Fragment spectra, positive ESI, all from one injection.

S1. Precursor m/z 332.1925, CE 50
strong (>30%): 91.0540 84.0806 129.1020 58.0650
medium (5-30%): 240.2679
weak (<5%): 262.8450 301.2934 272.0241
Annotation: Candidate ion formulas, none certain: C13H26N5O5+ (71% of fragment height). The first would be C13H25N5O5 as [M+H]+. Assuming C13H26N5O5+: fragment formulas: 129.1020 C6H13N2O+, 91.0540 C7H7+, 84.0806 C5H10N+. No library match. The spectrum may be mixed. Retention time: 853 s.

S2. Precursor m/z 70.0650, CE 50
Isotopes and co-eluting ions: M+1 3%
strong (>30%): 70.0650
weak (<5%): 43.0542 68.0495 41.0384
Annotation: Mass differences fit HCN to 43.0542. Fragment formulas: 43.0542 C3H7+, 41.0384 C3H5+. The ion is C4H8N+. (p = 0.99). Retention time: 854 s.

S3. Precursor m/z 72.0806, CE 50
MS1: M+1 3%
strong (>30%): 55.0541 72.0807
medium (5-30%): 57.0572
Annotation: Mass differences fit NH3 to 55.0541. The ion is C4H10N+. Possibly formed in the source. (p = 1.00). Retention time: 854 s.

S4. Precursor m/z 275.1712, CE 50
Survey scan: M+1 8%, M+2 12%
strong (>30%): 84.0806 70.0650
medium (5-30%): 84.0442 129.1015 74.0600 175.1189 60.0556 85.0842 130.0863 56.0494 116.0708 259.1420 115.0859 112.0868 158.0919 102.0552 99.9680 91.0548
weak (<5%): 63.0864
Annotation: Fragments: 129.1015 C6H13N2O+, 84.0806 C5H10N+, 84.0442 C4H6NO+, 70.0650 C4H8N+. Ion C11H23N4O4+, likely [M+H]+ of C11H22N4O4; structure open. (p = 0.87). Retention time: 854 s.

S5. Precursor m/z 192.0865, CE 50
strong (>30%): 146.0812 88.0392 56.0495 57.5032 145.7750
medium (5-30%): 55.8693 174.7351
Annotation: Mass differences fit CH2O2 to 146.0812. Main product ions: 146.0812 C6H12NO3+, 88.0392 C3H6NO2+. Ion C7H14NO5+, likely [M+H]+ of C7H13NO5; structure open. Class: Carboxylic acids and derivatives. (p = 0.89). Retention time: 855 s.
Ranked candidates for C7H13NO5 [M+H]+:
CC(CO)NC(CC(=O)O)C(=O)O (8%)
CC(NC(C(=O)O)C(C)O)C(=O)O (8%)
not listed (84%)

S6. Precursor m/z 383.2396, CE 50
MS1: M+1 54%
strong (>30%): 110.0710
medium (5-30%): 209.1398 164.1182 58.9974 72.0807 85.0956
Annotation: By mass alone: 164.1182 C9H14N3+, 110.0710 C5H8N3+, 72.0807 C4H10N+. Possible markers: 110.0710 (histidine immonium). No formula scored well. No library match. Retention time: 855 s.

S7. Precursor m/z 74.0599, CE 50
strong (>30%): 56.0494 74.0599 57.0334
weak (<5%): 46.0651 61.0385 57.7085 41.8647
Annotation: Mass differences fit NH3 to 57.0334, H2O to 56.0494. Fragment formulas: 57.0334 C3H5O+, 56.0494 C3H6N+, 46.0651 C2H8N+. The ion is C3H8NO+. Possibly formed in the source. (p = 1.00). Retention time: 856 s.

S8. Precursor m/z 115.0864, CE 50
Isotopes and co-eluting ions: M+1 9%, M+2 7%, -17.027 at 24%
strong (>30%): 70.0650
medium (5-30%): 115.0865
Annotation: Mass differences fit CH3NO to 70.0650. The ion is C5H11N2O+. Class: Carboxylic acids and derivatives. This scan alone may not settle the call. (p = 0.98). Retention time: 857 s.
Ranked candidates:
Ornithine, NCCCC(N)C(=O)O as [M+H-H2O]+ (30%)
prolinamide, NC(=O)C1CCCN1 as [M+H]+ (7%)
3-aminopiperidin-2-one, NC1CCCNC1=O as [M+H]+ (4%)
not listed (59%)

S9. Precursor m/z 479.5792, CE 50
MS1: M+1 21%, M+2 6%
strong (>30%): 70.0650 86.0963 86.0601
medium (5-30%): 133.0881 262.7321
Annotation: By mass alone: 86.0963 C5H12N+, 86.0601 C4H8NO+, 70.0650 C4H8N+. Possible markers: 86.0963 (leucine or isoleucine immonium), 70.0650 (proline immonium). No formula scored well. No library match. Retention time: 857 s.

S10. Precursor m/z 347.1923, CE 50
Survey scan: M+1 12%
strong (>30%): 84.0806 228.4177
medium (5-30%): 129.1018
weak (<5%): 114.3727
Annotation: Fragment formulas: 129.1018 C6H13N2O+, 84.0806 C5H10N+. Best ion formula, uncertain: C14H27N4O6+. (p = 0.83). Retention time: 858 s.
Ranked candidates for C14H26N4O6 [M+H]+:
Lys-Glu-Ala, CC(NC(=O)C(CCC(=O)O)NC(=O)C(N)CCCCN)C(=O)O (11%)
Lys-Ala-Glu, CC(NC(=O)C(N)CCCCN)C(=O)NC(CCC(=O)O)C(=O)O (4%)
not listed (85%)

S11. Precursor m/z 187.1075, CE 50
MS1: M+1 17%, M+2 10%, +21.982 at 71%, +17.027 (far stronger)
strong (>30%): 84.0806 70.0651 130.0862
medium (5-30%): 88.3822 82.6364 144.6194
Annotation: Fragment formulas: 130.0862 C6H12NO2+, 84.0806 C5H10N+, 70.0651 C4H8N+. The ion is C8H15N2O3+. Class: Carboxylic acids and derivatives. (p = 1.00). Retention time: 858 s.

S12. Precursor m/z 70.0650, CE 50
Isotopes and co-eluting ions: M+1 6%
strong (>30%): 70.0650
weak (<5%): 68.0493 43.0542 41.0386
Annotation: Mass differences fit HCN to 43.0542. The ion is C4H8N+. (p = 0.99). Retention time: 858 s.

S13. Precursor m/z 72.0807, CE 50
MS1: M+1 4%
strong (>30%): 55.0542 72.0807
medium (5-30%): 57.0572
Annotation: Mass differences fit NH3 to 55.0542. The ion is C4H10N+. (p = 1.00). Retention time: 858 s.

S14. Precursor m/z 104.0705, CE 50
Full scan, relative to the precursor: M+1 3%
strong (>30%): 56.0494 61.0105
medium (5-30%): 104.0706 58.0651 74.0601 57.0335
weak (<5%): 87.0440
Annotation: Fragment formulas: 74.0601 C3H8NO+, 58.0651 C3H8N+, 56.0494 C3H6N+. Ion C4H10NO2+, likely [M+H]+ of C4H9NO2; structure open. (p = 0.86). Retention time: 858 s.
Ranked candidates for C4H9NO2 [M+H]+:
(3-aminooxetan-3-yl)methanol, NC1(CO)COC1 (11%)
not listed (89%)

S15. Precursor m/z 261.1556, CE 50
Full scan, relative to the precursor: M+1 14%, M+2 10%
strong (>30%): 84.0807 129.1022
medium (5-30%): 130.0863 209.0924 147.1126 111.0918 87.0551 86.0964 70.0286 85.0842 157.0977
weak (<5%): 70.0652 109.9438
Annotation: Assigned ions: 129.1022 C6H13N2O+, 84.0807 C5H10N+. [M+H]+ of C10H20N4O4; a weak lead is Asparaginyl-Lysine, NCCCCC(NC(=O)C(N)CC(N)=O)C(=O)O or something close to it. Class: Carboxylic acids and derivatives. (p = 0.66). Retention time: 859 s.
Ranked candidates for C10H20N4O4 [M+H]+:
Asparaginyl-Lysine, NCCCCC(NC(=O)C(N)CC(N)=O)C(=O)O (66%)
not listed (34%)

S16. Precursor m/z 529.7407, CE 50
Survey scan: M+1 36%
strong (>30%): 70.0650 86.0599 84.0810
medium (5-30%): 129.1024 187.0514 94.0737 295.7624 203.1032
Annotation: By mass alone: 129.1024 C6H13N2O+, 86.0599 C4H8NO+, 84.0810 C5H10N+, 70.0650 C4H8N+. Possible markers: 84.0810 (lysine or pipecolate immonium), 70.0650 (proline immonium). No formula scored well. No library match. Retention time: 859 s.

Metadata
Organism: Escherichia coli
Mass spectrometer: Thermo Orbitrap Exploris 240
Strain: clinical isolate
Material: culture supernatant
Dose: 4x MIC
Time: 0 h
Title: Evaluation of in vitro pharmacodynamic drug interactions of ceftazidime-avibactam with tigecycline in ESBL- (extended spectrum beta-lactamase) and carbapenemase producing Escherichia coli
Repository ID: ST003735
